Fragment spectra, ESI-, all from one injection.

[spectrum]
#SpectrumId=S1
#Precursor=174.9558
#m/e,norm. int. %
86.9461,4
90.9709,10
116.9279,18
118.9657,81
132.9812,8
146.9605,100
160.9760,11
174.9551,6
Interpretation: Likely calcium adduct ion: CaC3H3O6-. Retention 5.0 min. CE 35.

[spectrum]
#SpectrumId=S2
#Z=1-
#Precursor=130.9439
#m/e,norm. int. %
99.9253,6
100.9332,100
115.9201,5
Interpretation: Reads as inorganic or metal-containing ion. Retention 5.0 min. CE 35.

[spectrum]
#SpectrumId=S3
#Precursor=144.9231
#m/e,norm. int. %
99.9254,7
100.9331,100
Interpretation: Reads as inorganic or metal-containing ion. Retention 5.0 min. CE 35.

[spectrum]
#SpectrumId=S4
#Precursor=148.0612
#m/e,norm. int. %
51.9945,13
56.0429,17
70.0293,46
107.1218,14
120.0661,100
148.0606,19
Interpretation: Tentative composition C5H10NO4-. This scan alone may not settle the call. Retention 5.0 min. CE 35.
Peak assignments: 51.9945 C3O-•; 70.0293 C3H4NO- (C2H6O3 lost); 120.0661 C4H10NO3- (CO lost); 148.0606 precursor

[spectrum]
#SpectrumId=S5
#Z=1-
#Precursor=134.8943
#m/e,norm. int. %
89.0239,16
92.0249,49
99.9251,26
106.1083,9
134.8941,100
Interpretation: Reads as inorganic or metal-containing ion. This scan alone may not settle the call. The spectrum may be mixed. Retention 5.1 min. CE 35.

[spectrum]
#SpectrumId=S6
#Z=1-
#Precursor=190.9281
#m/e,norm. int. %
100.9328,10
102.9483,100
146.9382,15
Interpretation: Reads as inorganic or metal-containing ion. Retention 5.0 min. CE 35.

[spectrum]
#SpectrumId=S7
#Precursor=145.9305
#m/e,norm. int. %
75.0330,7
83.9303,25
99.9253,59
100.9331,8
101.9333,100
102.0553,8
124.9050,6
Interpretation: Reads as inorganic or metal-containing ion. Retention 5.0 min. CE 35.

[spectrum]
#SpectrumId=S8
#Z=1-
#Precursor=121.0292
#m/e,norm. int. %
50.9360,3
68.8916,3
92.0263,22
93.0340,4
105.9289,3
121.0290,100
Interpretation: [M-H]- of C7H6O2; a weak lead is 4-hydroxybenzaldehyde, O=Cc1ccc(O)cc1 or something close to it. Retention 5.0 min. CE 35.
Peak assignments: 92.0263 C6H4O-•; 93.0340 C6H5O- (CO lost); 121.0290 precursor
Structure candidates for C7H6O2 [M-H]-, most likely first: 4-hydroxybenzaldehyde, O=Cc1ccc(O)cc1 (0.48); 3-Hydroxybenzaldehyde, O=Cc1cccc(O)c1 (0.10); 2-Hydroxybenzaldehyde, O=Cc1ccccc1O (0.07); something else (0.35)

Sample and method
Species: Homo sapiens
Mass spectrometer: Thermo Fusion Tribrid Orbitrap
Study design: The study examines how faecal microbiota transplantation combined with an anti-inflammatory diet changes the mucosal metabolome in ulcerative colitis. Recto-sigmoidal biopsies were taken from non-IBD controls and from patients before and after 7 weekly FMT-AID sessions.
Clinical group: non-IBD control
Material: colon biopsy
Treatment: none (non-IBD control)
Run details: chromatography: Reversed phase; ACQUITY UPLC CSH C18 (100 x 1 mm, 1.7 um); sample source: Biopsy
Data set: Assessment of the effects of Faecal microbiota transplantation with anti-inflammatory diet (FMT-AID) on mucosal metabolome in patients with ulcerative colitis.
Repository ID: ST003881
